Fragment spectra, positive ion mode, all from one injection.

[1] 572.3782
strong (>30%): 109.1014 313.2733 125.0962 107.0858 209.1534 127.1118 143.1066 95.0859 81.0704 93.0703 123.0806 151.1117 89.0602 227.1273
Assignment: Best ion formula, uncertain: C30H54NO9+. This ion alone may not settle the call. Estimated probability 0.78. Observed at 5.1 min.
Fragment ions: 81.0704 = C6H9+; 89.0602 = C4H9O2+; 93.0703 = C7H9+; 95.0859 = C7H11+; 107.0858 = C8H11+; 109.1014 = C8H13+; 123.0806 = C8H11O+; 125.0962 = C8H13O+; 127.1118 = C8H15O+; 143.1066 = C8H15O2+; 151.1117 = C10H15O+; 209.1534 = C13H21O2+; 227.1273 = C12H19O4+; 313.2733 = C19H37O3+

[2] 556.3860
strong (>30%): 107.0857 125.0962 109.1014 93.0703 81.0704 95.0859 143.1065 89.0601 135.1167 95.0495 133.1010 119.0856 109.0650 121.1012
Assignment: Low-mass fragments fit 135.1167 C10H15+, 133.1010 C10H13+, 125.0962 C8H13O+, 121.1012 C9H13+, 119.0856 C9H11+, 109.1014 C8H13+, 109.0650 C7H9O+, 107.0857 C8H11+, 95.0859 C7H11+, 95.0495 C6H7O+, 93.0703 C7H9+, 89.0601 C4H9O2+, 81.0704 C6H9+. Possible markers: 89.0601 (polyethylene glycol unit). Candidate ion formulas, none certain: C30H54NO8+ (100% of fragment height). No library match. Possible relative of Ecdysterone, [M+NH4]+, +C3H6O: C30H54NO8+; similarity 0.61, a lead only. Observed at 5.2 min.

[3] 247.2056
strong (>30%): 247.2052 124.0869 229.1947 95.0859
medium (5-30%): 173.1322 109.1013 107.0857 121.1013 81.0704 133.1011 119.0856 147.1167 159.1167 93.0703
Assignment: Composition C17H27O+; not identified further. Estimated probability 1.00. Observed at 5.2 min.
Fragment ions: 81.0704 = C6H9+; 93.0703 = C7H9+; 95.0859 = C7H11+; 107.0857 = C8H11+; 109.1013 = C8H13+; 119.0856 = C9H11+; 121.1013 = C9H13+; 133.1011 = C10H13+; 147.1167 = C11H15+; 159.1167 = C12H15+ (C5H12O lost); 173.1322 = C13H17+ (C4H10O lost); 229.1947 = C17H25+ (H2O lost); 247.2052 = C17H27O+ (precursor)
Structure candidates for C17H26O [M+H]+, most likely first: CC(=O)CC1(C)C2CC3(CC=C2C)C(C)CCC13 13%; CCC=CCC=CCC=CCC=CCCC(C)=O (in silico) 3%; none of these 84%

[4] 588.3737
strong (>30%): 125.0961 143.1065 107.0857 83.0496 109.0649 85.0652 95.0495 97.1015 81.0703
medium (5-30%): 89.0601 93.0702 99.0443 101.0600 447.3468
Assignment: C30H54NO10+; most likely C30H50O10 as [M+NH4]+. No structure assigned. Estimated probability 0.78. Observed at 5.2 min.
Fragment ions: 81.0703 = C6H9+; 83.0496 = C5H7O+; 85.0652 = C5H9O+; 89.0601 = C4H9O2+; 93.0702 = C7H9+; 95.0495 = C6H7O+; 97.1015 = C7H13+; 99.0443 = C5H7O2+; 101.0600 = C5H9O2+; 107.0857 = C8H11+; 109.0649 = C7H9O+; 125.0961 = C8H13O+; 143.1065 = C8H15O2+; 447.3468 = C28H47O4+

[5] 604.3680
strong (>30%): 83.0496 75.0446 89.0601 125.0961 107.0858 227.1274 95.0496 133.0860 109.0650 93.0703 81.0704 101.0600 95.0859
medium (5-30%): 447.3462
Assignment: Best ion formula, uncertain: C30H54NO11+. Observed at 5.2 min.
Fragment ions: 75.0446 = C3H7O2+; 81.0704 = C6H9+; 83.0496 = C5H7O+; 89.0601 = C4H9O2+; 93.0703 = C7H9+; 95.0496 = C6H7O+; 95.0859 = C7H11+; 101.0600 = C5H9O2+; 107.0858 = C8H11+; 109.0650 = C7H9O+; 125.0961 = C8H13O+; 133.0860 = C6H13O3+; 227.1274 = C12H19O4+; 447.3462 = C28H47O4+

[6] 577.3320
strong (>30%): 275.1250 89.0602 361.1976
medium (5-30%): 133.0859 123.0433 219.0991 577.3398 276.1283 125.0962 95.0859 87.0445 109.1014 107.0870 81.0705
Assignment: C30H50NaO9+; most likely C30H50O9 as [M+Na]+. No structure assigned. Estimated probability 0.78. Observed at 5.2 min.
Fragment ions: 81.0705 = C6H9+; 87.0445 = C4H7O2+; 89.0602 = C4H9O2+; 95.0859 = C7H11+; 109.1014 = C8H13+; 123.0433 = C7H7O2+; 125.0962 = C8H13O+; 133.0859 = C6H13O3+; 219.0991 = C11H16NaO3+; 275.1250 = C14H20NaO4+; 361.1976 = C19H30NaO5+; 577.3398 = C30H50NaO9+ (precursor)

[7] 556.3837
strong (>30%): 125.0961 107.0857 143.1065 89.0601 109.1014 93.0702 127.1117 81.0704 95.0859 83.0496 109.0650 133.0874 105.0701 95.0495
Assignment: Best ion formula, uncertain: C30H54NO8+. The call may need more than this one scan. Estimated probability 0.51. Observed at 5.2 min.
Fragment ions: 81.0704 = C6H9+; 83.0496 = C5H7O+; 93.0702 = C7H9+; 95.0495 = C6H7O+; 95.0859 = C7H11+; 105.0701 = C8H9+; 107.0857 = C8H11+; 109.0650 = C7H9O+; 109.1014 = C8H13+; 125.0961 = C8H13O+; 127.1117 = C8H15O+; 143.1065 = C8H15O2+

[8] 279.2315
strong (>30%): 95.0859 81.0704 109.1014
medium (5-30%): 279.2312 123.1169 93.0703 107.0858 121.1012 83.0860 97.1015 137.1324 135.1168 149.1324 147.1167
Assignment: Likely the lipid FA 18:3 (C18H30O2, [M+H]+). Estimated probability 0.82. Observed at 5.3 min.
Fragment ions: 81.0704 = C6H9+; 83.0860 = C6H11+; 93.0703 = C7H9+; 95.0859 = C7H11+; 97.1015 = C7H13+; 107.0858 = C8H11+; 109.1014 = C8H13+; 121.1012 = C9H13+; 123.1169 = C9H15+; 135.1168 = C10H15+; 137.1324 = C10H17+; 147.1167 = C11H15+; 149.1324 = C11H17+; 279.2312 = C18H31O2+ (precursor)

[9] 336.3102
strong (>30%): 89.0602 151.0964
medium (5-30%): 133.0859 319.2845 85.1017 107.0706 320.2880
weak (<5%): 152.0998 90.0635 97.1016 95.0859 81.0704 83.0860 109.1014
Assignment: [M+NH4]+ of C18H38O4; probably Triethylene Glycol Monododecyl Ether, CCCCCCCCCCCCOCCOCCOCCO or a near isomer. Estimated probability 0.71. Observed at 5.3 min.
Fragment ions: 85.1017 = C6H13+; 107.0706 = C4H11O3+; 151.0964 = C6H15O4+; 319.2845 = C18H39O4+ (NH3 lost)
Structure candidates for C18H38O4 [M+NH4]+, most likely first: Triethylene Glycol Monododecyl Ether, CCCCCCCCCCCCOCCOCCOCCO 71%; 2-[2-[2-(10-methylundecoxy)ethoxy]ethoxy]ethanol, CC(C)CCCCCCCCCOCCOCCOCCO 6%; 2-[2-[2-(3-methylundecoxy)ethoxy]ethoxy]ethanol, CCCCCCCCC(C)CCOCCOCCOCCO 5%; 2-[2-[2-(9-methylundecoxy)ethoxy]ethoxy]ethanol, CCC(C)CCCCCCCCOCCOCCOCCO 4%; 2-[2-[2-(5-methylundecoxy)ethoxy]ethoxy]ethanol, CCCCCCC(C)CCCCOCCOCCOCCO 3%; none of these 11%

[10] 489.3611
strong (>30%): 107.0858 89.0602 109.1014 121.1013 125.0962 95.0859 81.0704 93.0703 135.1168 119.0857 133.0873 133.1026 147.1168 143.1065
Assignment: C26H50NO7+; most likely C26H46O7 as [M+NH4]+. No structure assigned. What was isolated is the M+1 isotope of that ion. Estimated probability 0.80. Observed at 5.3 min.

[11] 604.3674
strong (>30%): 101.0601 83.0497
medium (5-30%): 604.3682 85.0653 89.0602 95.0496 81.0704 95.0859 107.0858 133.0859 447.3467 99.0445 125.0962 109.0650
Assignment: Best ion formula, uncertain: C30H54NO11+. Observed at 5.4 min.
Fragment ions: 81.0704 = C6H9+; 83.0497 = C5H7O+; 85.0653 = C5H9O+; 89.0602 = C4H9O2+; 95.0496 = C6H7O+; 95.0859 = C7H11+; 99.0445 = C5H7O2+; 101.0601 = C5H9O2+; 107.0858 = C8H11+; 109.0650 = C7H9O+; 125.0962 = C8H13O+; 133.0859 = C6H13O3+; 447.3467 = C28H47O4+; 604.3682 = C30H54NO11+ (precursor)

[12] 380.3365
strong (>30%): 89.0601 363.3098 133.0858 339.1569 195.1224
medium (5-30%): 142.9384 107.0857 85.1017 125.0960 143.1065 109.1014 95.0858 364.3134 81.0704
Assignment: [M+NH4]+ of C20H42O5; a weak lead is 3,6,9,12-Tetraoxatetracosan-1-ol, CCCCCCCCCCCCOCCOCCOCCOCCO or something close to it. Class: Organooxygen compounds. Estimated probability 0.57. Observed at 5.4 min.
Fragment ions: 81.0704 = C6H9+; 85.1017 = C6H13+; 95.0858 = C7H11+; 107.0857 = C8H11+; 109.1014 = C8H13+; 125.0960 = C8H13O+; 143.1065 = C8H15O2+; 195.1224 = C8H19O5+; 363.3098 = C20H43O5+ (NH3 lost)
Structure candidates for C20H42O5 [M+NH4]+, most likely first: 3,6,9,12-Tetraoxatetracosan-1-ol, CCCCCCCCCCCCOCCOCCOCCOCCO 57%; none of these 43%

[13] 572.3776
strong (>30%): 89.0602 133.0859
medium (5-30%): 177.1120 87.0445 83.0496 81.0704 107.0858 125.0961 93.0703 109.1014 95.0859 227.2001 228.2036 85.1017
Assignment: Best ion formula, uncertain: C30H54NO9+. This ion alone may not settle the call. Estimated probability 0.63. Observed at 5.4 min.
Fragment ions: 81.0704 = C6H9+; 83.0496 = C5H7O+; 85.1017 = C6H13+; 87.0445 = C4H7O2+; 89.0602 = C4H9O2+; 93.0703 = C7H9+; 95.0859 = C7H11+; 107.0858 = C8H11+; 109.1014 = C8H13+; 125.0961 = C8H13O+; 133.0859 = C6H13O3+; 177.1120 = C8H17O4+; 227.2001 = C14H27O2+

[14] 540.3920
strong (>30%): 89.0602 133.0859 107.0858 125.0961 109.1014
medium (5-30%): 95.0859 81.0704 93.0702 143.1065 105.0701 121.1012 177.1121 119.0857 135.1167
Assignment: Low-mass fragments fit 135.1167 C10H15+, 133.0859 C6H13O3+, 125.0961 C8H13O+, 121.1012 C9H13+, 119.0857 C9H11+, 109.1014 C8H13+, 107.0858 C8H11+, 105.0701 C8H9+, 95.0859 C7H11+, 93.0702 C7H9+, 89.0602 C4H9O2+, 81.0704 C6H9+. Possible markers: 133.0859 (polyethylene glycol unit), 89.0602 (polyethylene glycol unit). Candidate ion formulas, none certain: C27H58NO7S+ (96% of fragment height). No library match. Observed at 5.4 min.

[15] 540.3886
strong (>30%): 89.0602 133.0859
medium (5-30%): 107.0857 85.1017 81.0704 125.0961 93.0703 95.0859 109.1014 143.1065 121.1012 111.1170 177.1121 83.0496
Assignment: Candidate ion formulas, none certain: C30H54NO7+ (100% of fragment height). Under C30H54NO7+: fragment formulas: 143.1065 C8H15O2+, 125.0961 C8H13O+, 121.1012 C9H13+, 111.1170 C8H15+, 109.1014 C8H13+, 107.0857 C8H11+, 95.0859 C7H11+, 93.0703 C7H9+, 85.1017 C6H13+, 83.0496 C5H7O+, 81.0704 C6H9+. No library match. Observed at 5.5 min.

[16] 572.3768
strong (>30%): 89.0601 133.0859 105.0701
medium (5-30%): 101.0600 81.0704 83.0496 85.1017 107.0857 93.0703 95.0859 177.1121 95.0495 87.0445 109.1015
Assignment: Low-mass fragments fit 109.1015 C8H13+, 107.0857 C8H11+, 105.0701 C8H9+, 101.0600 C5H9O2+, 95.0859 C7H11+, 95.0495 C6H7O+, 93.0703 C7H9+, 89.0601 C4H9O2+, 87.0445 C4H7O2+, 85.1017 C6H13+, 83.0496 C5H7O+, 81.0704 C6H9+. Possible markers: 89.0601 (polyethylene glycol unit). Candidate ion formulas, none certain: C30H54NO9+ (93% of fragment height). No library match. Observed at 5.5 min.

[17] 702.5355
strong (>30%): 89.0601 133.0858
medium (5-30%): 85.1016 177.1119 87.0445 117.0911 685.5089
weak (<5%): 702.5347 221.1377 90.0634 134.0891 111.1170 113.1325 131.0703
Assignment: C35H76NO12+; most likely C35H72O12 as [M+NH4]+. No structure assigned. Estimated probability 0.79. Observed at 5.5 min.
Fragment ions: 85.1016 = C6H13+; 87.0445 = C4H7O2+; 89.0601 = C4H9O2+; 111.1170 = C8H15+; 113.1325 = C8H17+; 117.0911 = C6H13O2+; 133.0858 = C6H13O3+; 177.1119 = C8H17O4+; 221.1377 = C10H21O5+; 685.5089 = C35H73O12+ (NH3 lost); 702.5347 = C35H76NO12+ (precursor)
Structure candidates for C35H72O12 [M+NH4]+, most likely first: CCCCCCCCCCCCCOCCOCCOCCOCCOCCOCCOCCOCCOCCOCCOCCO 47%; CC(C)CCCCCCCCCCOCCOCCOCCOCCOCCOCCOCCOCCOCCOCCOCCO 4%; none of these 49%

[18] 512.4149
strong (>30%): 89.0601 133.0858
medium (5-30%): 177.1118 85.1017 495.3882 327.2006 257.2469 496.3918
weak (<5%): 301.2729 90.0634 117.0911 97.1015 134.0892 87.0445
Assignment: [M+NH4]+ of C26H54O8; probably Dodecylheptaglycol, CCCCCCCCCCCCOCCOCCOCCOCCOCCOCCOCCO or a near isomer. Estimated probability 0.70. Observed at 5.5 min.
Fragment ions: 85.1017 = C6H13+; 89.0601 = C4H9O2+; 97.1015 = C7H13+; 117.0911 = C6H13O2+; 133.0858 = C6H13O3+; 177.1118 = C8H17O4+; 257.2469 = C16H33O2+; 327.2006 = C14H31O8+; 495.3882 = C26H55O8+ (NH3 lost)
Structure candidates for C26H54O8 [M+NH4]+, most likely first: Dodecylheptaglycol, CCCCCCCCCCCCOCCOCCOCCOCCOCCOCCOCCO 70%; none of these 30%

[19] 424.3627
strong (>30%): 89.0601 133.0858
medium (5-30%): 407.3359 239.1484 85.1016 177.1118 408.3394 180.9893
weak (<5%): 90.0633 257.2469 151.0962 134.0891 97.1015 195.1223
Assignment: [M+NH4]+ of C22H46O6; probably Laureth-5, CCCCCCCCCCCCOCCOCCOCCOCCOCCO or a near isomer. Class: Organooxygen compounds. Estimated probability 0.73. Observed at 5.5 min.
Fragment ions: 85.1016 = C6H13+; 151.0962 = C6H15O4+; 239.1484 = C10H23O6+; 407.3359 = C22H47O6+ (NH3 lost)
Structure candidates for C22H46O6 [M+NH4]+, most likely first: Laureth-5, CCCCCCCCCCCCOCCOCCOCCOCCOCCO 73%; none of these 27%

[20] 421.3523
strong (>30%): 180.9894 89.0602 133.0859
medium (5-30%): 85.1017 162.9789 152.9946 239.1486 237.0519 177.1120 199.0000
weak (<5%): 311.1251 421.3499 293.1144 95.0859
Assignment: C23H49O6+; most likely C23H48O6 as [M+H]+. No structure assigned. Class: Organooxygen compounds. Estimated probability 0.98. Observed at 5.6 min.
Fragment ions: 85.1017 = C6H13+; 239.1486 = C10H23O6+; 421.3499 = C23H49O6+ (precursor)
Structure candidates for C23H48O6 [M+H]+, most likely first: 2-[2-[2-[2-(2-tridecoxyethoxy)ethoxy]ethoxy]ethoxy]ethanol, CCCCCCCCCCCCCOCCOCCOCCOCCOCCO 30%; none of these 70%

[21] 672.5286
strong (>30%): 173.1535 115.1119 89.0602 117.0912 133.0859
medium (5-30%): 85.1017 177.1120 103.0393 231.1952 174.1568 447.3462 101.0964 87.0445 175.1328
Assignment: Best ion formula, uncertain: C34H74NO11+. This scan alone may not settle the call. Estimated probability 0.69. Observed at 5.6 min.
Fragment ions: 85.1017 = C6H13+; 87.0445 = C4H7O2+; 89.0602 = C4H9O2+; 101.0964 = C6H13O+; 103.0393 = C4H7O3+; 115.1119 = C7H15O+; 117.0912 = C6H13O2+; 133.0859 = C6H13O3+; 173.1535 = C10H21O2+; 175.1328 = C9H19O3+; 177.1120 = C8H17O4+; 231.1952 = C13H27O3+
Structure candidates for C34H70O11 [M+NH4]+, most likely first: CCCCCCCCCCCCCCOCCOCCOCCOCCOCCOCCOCCOCCOCCOCCO 13%; none of these 87%

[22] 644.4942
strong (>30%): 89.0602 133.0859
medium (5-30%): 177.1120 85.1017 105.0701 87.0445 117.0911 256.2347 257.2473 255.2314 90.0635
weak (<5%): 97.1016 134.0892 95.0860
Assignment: [M+NH4]+ of C32H66O11; a weak lead is CCCCCCCCCCCCOCCOCCOCCOCCOCCOCCOCCOCCOCCOCCO or something close to it. Class: Organooxygen compounds. Estimated probability 0.64. Observed at 5.6 min.
Fragment ions: 85.1017 = C6H13+; 87.0445 = C4H7O2+; 89.0602 = C4H9O2+; 97.1016 = C7H13+; 105.0701 = C8H9+; 117.0911 = C6H13O2+; 133.0859 = C6H13O3+; 177.1120 = C8H17O4+; 255.2314 = C16H31O2+; 257.2473 = C16H33O2+
Structure candidates for C32H66O11 [M+NH4]+, most likely first: CCCCCCCCCCCCOCCOCCOCCOCCOCCOCCOCCOCCOCCOCCO 64%; CC(C)CC(C)CC(CC(C)C)OCCOCCOCCOCCOCCOCCOCCOCCOCCOCCO 3%; none of these 33%

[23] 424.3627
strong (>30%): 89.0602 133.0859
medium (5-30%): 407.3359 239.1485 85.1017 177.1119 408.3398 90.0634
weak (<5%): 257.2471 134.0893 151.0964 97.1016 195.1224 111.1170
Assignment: [M+NH4]+ of C22H46O6; probably Laureth-5, CCCCCCCCCCCCOCCOCCOCCOCCOCCO or a near isomer. Class: Organooxygen compounds. Estimated probability 0.73. Observed at 5.6 min.
Fragment ions: 85.1017 = C6H13+; 239.1485 = C10H23O6+; 407.3359 = C22H47O6+ (NH3 lost)
Structure candidates for C22H46O6 [M+NH4]+, most likely first: Laureth-5, CCCCCCCCCCCCOCCOCCOCCOCCOCCO 73%; none of these 27%

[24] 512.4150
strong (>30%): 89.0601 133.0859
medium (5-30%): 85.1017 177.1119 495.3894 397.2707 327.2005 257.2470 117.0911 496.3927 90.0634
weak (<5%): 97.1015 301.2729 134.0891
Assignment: [M+NH4]+ of C26H54O8; a weak lead is Dodecylheptaglycol, CCCCCCCCCCCCOCCOCCOCCOCCOCCOCCOCCO or something close to it. Estimated probability 0.69. Observed at 5.6 min.
Fragment ions: 85.1017 = C6H13+; 89.0601 = C4H9O2+; 97.1015 = C7H13+; 117.0911 = C6H13O2+; 133.0859 = C6H13O3+; 177.1119 = C8H17O4+; 257.2470 = C16H33O2+; 327.2005 = C14H31O8+; 495.3894 = C26H55O8+ (NH3 lost)
Structure candidates for C26H54O8 [M+NH4]+, most likely first: Dodecylheptaglycol, CCCCCCCCCCCCOCCOCCOCCOCCOCCOCCOCCO 69%; none of these 31%

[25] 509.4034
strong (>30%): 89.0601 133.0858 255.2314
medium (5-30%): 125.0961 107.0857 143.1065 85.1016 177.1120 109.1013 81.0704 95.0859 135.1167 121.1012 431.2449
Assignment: C27H57O8+; most likely C27H56O8 as [M+H]+. No structure assigned. Class: Organooxygen compounds. Estimated probability 0.87. Observed at 5.6 min.
Fragment ions: 81.0704 = C6H9+; 85.1016 = C6H13+; 95.0859 = C7H11+; 107.0857 = C8H11+; 109.1013 = C8H13+; 121.1012 = C9H13+; 125.0961 = C8H13O+; 135.1167 = C10H15+; 143.1065 = C8H15O2+; 255.2314 = C16H31O2+
Structure candidates for C27H56O8 [M+H]+, most likely first: CCCCCCCCCCCCCOCCOCCOCCOCCOCCOCCOCCO 11%; CC(C)CCCCCCCCCCOCCOCCOCCOCCOCCOCCOCCO 5%; none of these 84%

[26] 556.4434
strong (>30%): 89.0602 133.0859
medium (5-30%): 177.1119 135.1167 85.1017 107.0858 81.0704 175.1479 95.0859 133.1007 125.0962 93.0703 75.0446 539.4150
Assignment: C28H62NO9+; most likely C28H58O9 as [M+NH4]+. No structure assigned. This scan alone may not settle the call. Estimated probability 0.79. Observed at 5.6 min.
Fragment ions: 75.0446 = C3H7O2+; 81.0704 = C6H9+; 85.1017 = C6H13+; 89.0602 = C4H9O2+; 93.0703 = C7H9+; 95.0859 = C7H11+; 107.0858 = C8H11+; 125.0962 = C8H13O+; 133.0859 = C6H13O3+; 133.1007 = C10H13+; 135.1167 = C10H15+; 175.1479 = C13H19+; 177.1119 = C8H17O4+; 539.4150 = C28H59O9+ (NH3 lost)
Structure candidates for C28H58O9 [M+NH4]+, most likely first: Octaethylene glycol monododecyl ether, CCCCCCCCCCCCOCCOCCOCCOCCOCCOCCOCCOCCO 41%; none of these 59%

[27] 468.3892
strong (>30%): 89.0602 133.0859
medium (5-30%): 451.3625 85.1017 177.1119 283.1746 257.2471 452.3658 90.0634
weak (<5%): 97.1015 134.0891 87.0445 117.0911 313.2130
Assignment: C24H54NO7+; most likely C24H50O7 as [M+NH4]+. No structure assigned. Estimated probability 0.80. Observed at 5.6 min.
Fragment ions: 85.1017 = C6H13+; 97.1015 = C7H13+; 257.2471 = C16H33O2+; 283.1746 = C12H27O7+; 451.3625 = C24H51O7+ (NH3 lost)
Structure candidates for C24H50O7 [M+NH4]+, most likely first: Hexaethylene glycol monododecyl ether, CCCCCCCCCCCCOCCOCCOCCOCCOCCOCCO 38%; CCCCCCCCCCC(C)OCCOCCOCCOCCOCCOCCO (in silico) 5%; none of these 57%

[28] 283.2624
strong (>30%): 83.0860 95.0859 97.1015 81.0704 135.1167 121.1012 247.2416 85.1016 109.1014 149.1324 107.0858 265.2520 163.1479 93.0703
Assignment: C18H35O2+; most likely C18H34O2 as [M+H]+. No structure assigned. Class: Fatty Acyls. Estimated probability 0.87. Observed at 5.7 min.
Fragment ions: 81.0704 = C6H9+; 83.0860 = C6H11+; 85.1016 = C6H13+; 93.0703 = C7H9+; 95.0859 = C7H11+; 97.1015 = C7H13+; 107.0858 = C8H11+; 109.1014 = C8H13+; 121.1012 = C9H13+; 135.1167 = C10H15+; 149.1324 = C11H17+; 247.2416 = C18H31+ (2 H2O lost); 265.2520 = C18H33O+ (H2O lost)

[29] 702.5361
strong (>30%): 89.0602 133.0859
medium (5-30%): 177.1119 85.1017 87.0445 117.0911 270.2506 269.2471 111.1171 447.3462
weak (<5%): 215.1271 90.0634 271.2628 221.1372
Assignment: C35H76NO12+; most likely C35H72O12 as [M+NH4]+. No structure assigned. Estimated probability 0.78. Observed at 5.7 min.
Fragment ions: 85.1017 = C6H13+; 87.0445 = C4H7O2+; 89.0602 = C4H9O2+; 111.1171 = C8H15+; 117.0911 = C6H13O2+; 133.0859 = C6H13O3+; 177.1119 = C8H17O4+; 215.1271 = C11H19O4+; 269.2471 = C17H33O2+; 271.2628 = C17H35O2+
Structure candidates for C35H72O12 [M+NH4]+, most likely first: CCCCCCCCCCCCCOCCOCCOCCOCCOCCOCCOCCOCCOCCOCCOCCO 47%; CC(C)CCCCCCCCCCOCCOCCOCCOCCOCCOCCOCCOCCOCCOCCOCCO 4%; none of these 49%

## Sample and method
Listed for the study as a whole: Homo sapiens, environmental samples
MS platform: Orbitrap (Q-Exactive)
Study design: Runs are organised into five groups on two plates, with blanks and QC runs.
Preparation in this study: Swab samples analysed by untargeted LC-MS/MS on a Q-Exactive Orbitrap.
Material: swab
